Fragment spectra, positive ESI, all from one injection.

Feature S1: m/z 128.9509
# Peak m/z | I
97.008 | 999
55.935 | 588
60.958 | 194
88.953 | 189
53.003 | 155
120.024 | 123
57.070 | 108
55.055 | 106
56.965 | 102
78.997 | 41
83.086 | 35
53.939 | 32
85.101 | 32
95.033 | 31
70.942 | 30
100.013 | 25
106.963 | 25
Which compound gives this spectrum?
Reads as iron adduct ion (FeC2H3NO2+). Confidence 0.97. Eluted at 6.3 min.

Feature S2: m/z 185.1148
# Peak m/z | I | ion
55.055 | 999 | C4H7+
69.070 | 903 | C5H9+
57.070 | 810 | C4H9+
56.965 | 781 | 
185.115 | 753 | C8H18NaO3+ precursor
84.960 | 420 | 
55.935 | 385 | 
53.003 | 365 | 
57.935 | 300 | 
53.939 | 207 | 
53.039 | 193 | C4H5+
Identity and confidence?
Ion formula probably C8H18NaO3+. This scan alone may not settle the call. Confidence 0.74. Eluted at 6.3 min.

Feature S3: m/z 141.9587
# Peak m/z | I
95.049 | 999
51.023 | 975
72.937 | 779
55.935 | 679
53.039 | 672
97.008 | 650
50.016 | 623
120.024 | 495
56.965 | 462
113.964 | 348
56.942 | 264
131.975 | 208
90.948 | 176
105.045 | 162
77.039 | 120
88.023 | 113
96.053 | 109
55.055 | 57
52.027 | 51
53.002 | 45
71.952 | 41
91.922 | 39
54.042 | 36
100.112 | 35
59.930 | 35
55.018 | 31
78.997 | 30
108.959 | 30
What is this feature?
Reads as iron adduct ion (FeC3H4NO2+). Confidence 0.97. Eluted at 6.3 min.

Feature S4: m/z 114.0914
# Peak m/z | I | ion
114.091 | 999 | C6H12NO+ precursor
72.937 | 148 | 
55.935 | 101 | 
55.055 | 97 | C4H7+
79.054 | 71 | C6H7+
96.081 | 64 | C6H10N+
69.070 | 64 | C5H9+
90.948 | 49 | 
53.003 | 45 | C3HO+
55.018 | 24 | C3H3O+
53.039 | 20 | C4H5+
73.945 | 13 | 
95.049 | 13 | 
91.923 | 12 | 
83.893 | 11 | 
71.897 | 10 | 
Best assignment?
Ion formula C6H12NO+; adduct and structure open. Confidence 1.00. Eluted at 6.3 min.

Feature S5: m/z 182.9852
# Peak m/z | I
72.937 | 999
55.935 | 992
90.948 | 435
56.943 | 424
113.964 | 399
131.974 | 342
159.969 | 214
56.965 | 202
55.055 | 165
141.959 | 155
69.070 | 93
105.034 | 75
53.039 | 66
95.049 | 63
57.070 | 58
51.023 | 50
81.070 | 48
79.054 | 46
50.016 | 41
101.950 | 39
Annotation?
Reads as inorganic or metal-containing ion. Confidence 0.80. Eluted at 6.3 min.

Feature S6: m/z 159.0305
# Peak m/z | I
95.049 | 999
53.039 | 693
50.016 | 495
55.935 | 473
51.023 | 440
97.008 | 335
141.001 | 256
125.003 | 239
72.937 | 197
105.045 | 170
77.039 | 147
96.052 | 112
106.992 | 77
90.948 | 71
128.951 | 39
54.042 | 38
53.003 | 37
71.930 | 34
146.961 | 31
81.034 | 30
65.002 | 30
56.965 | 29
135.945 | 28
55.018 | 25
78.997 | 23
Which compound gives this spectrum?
Ion formula C6H8NO2S+; adduct and structure open. Likely class: Benzene and substituted derivatives. What was isolated is the M+1 isotope of that ion. Confidence 0.98. Eluted at 6.3 min.

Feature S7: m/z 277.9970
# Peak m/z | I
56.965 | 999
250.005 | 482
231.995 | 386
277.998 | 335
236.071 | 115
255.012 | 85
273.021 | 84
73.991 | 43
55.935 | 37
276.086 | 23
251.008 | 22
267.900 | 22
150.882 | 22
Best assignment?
Ion formula C9H7Cl2N5Na+; adduct and structure open. Another ion of the same compound would help confirm this. Eluted at 6.2 min.

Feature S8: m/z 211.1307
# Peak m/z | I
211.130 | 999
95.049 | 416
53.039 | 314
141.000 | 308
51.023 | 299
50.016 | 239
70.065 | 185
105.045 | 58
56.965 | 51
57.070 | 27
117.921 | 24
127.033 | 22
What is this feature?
By mass alone: 57.070 C4H9+. Eluted at 6.2 min.

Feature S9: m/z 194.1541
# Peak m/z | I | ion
194.154 | 999 | C12H20NO+ precursor
67.054 | 94 | C5H7+
51.023 | 78 | C4H3+
107.049 | 76 | C7H7O+
81.070 | 74 | C6H9+
70.065 | 74 | C4H8N+
55.055 | 63 | C4H7+
53.003 | 61 | C3HO+
135.044 | 59 | 
55.018 | 55 | C3H3O+
84.081 | 53 | C5H10N+
79.054 | 52 | C6H7+
93.070 | 51 | C7H9+
50.016 | 50 | C4H2+•
98.060 | 43 | C5H8NO+
95.049 | 41 | C6H7O+
95.085 | 41 | C7H11+
91.054 | 40 | C7H7+
58.065 | 40 | C3H8N+
56.965 | 38 | 
53.039 | 33 | C4H5+
66.938 | 32 | 
56.050 | 30 | C3H6N+
84.044 | 29 | C4H6NO+
57.070 | 16 | C4H9+
69.070 | 14 | C5H9+
118.955 | 14 | 
65.039 | 13 | C5H5+
Best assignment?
Ion formula probably C12H20NO+. Confidence 0.75. Eluted at 6.2 min.

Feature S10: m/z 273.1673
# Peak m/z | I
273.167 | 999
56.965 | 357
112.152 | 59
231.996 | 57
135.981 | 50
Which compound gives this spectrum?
Ion formula C12H26NaO5+; adduct and structure open. Another ion of the same compound would help confirm this. Eluted at 6.3 min.

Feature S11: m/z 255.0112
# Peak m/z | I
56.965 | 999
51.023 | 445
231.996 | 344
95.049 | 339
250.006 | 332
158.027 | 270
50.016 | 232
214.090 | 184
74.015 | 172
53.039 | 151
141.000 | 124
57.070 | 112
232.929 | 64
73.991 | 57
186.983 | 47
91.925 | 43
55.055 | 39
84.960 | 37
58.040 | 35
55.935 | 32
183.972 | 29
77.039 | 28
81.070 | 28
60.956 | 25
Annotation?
By mass alone: 53.039 C4H5+, 51.023 C4H3+. Eluted at 6.3 min.

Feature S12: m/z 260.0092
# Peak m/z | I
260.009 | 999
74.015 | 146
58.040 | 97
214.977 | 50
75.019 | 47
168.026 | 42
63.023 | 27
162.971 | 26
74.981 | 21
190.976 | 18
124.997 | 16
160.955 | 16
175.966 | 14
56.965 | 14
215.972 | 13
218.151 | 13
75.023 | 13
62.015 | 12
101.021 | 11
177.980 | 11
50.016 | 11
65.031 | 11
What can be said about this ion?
By mass alone: 63.023 C5H3+. Eluted at 6.2 min.

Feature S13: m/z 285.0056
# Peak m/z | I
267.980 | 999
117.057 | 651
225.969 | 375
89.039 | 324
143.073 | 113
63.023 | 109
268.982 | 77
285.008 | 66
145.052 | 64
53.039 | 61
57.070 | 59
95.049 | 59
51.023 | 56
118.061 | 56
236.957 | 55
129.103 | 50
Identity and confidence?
Ion formula probably C11H12BrN2O2+. What was isolated is the M+2 isotope of that ion. Eluted at 6.2 min.

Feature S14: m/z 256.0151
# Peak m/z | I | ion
256.015 | 999 | C9H8Cl2N5+ precursor
56.965 | 184 | 
74.015 | 143 | 
58.040 | 74 | 
51.023 | 70 | C4H3+
250.005 | 70 | 
95.049 | 52 | 
210.983 | 52 | 
158.976 | 49 | 
53.039 | 45 | C4H5+
158.027 | 43 | 
50.016 | 42 | C4H2+•
166.029 | 35 | C8H7ClN2+•
231.995 | 31 | 
156.961 | 31 | 
63.023 | 30 | C5H3+
214.091 | 26 | 
186.983 | 17 | C7H5Cl2N2+
75.023 | 16 | 
57.070 | 16 | 
171.971 | 15 | C7H4Cl2N+
165.021 | 14 | C8H6ClN2+
55.935 | 14 | 
72.984 | 14 | C3H2Cl+
176.939 | 12 | 
220.038 | 12 | C9H7ClN5+
141.001 | 12 | 
99.010 | 12 | 
What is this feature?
Ion formula C9H8Cl2N5+; adduct and structure open. Likely class: Benzene and substituted derivatives. Confidence 1.00. Eluted at 6.2 min.

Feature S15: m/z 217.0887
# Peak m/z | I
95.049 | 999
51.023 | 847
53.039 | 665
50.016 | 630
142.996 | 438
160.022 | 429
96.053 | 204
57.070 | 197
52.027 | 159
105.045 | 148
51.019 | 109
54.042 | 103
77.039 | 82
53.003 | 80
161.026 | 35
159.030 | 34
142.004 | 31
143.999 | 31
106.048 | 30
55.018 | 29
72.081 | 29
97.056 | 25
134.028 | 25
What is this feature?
Tentative formulas, best first: C10H17O3S+ (53% of fragment height). By mass alone: 95.049 C6H7O+, 57.070 C4H9+, 53.039 C4H5+, 51.023 C4H3+. Eluted at 6.2 min.

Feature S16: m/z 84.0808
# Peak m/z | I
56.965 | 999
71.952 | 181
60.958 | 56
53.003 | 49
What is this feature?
Reads as inorganic or metal-containing ion. Confidence 0.80. Eluted at 6.3 min.

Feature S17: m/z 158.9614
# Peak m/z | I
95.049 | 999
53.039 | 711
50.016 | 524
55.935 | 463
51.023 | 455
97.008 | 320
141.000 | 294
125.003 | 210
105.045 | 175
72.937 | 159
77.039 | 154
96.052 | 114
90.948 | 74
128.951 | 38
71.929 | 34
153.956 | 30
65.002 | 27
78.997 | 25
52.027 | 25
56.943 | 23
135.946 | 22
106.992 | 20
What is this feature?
Not annotated. Eluted at 6.2 min.

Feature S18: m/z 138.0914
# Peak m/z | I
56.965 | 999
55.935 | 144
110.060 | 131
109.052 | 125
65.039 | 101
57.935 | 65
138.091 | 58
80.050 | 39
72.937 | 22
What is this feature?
Ion formula C8H12NO+; adduct and structure open. Some main peaks are unassigned, so the spectrum may be mixed. Eluted at 6.3 min.

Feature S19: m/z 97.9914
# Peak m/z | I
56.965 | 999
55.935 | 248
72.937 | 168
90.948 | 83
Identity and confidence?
Reads as inorganic or metal-containing ion. Confidence 0.80. Eluted at 6.2 min.

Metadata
Species: Homo sapiens
Acquired on: Q Exactive
Material: plasma
Clinical group: first episode psychosis
Dataset: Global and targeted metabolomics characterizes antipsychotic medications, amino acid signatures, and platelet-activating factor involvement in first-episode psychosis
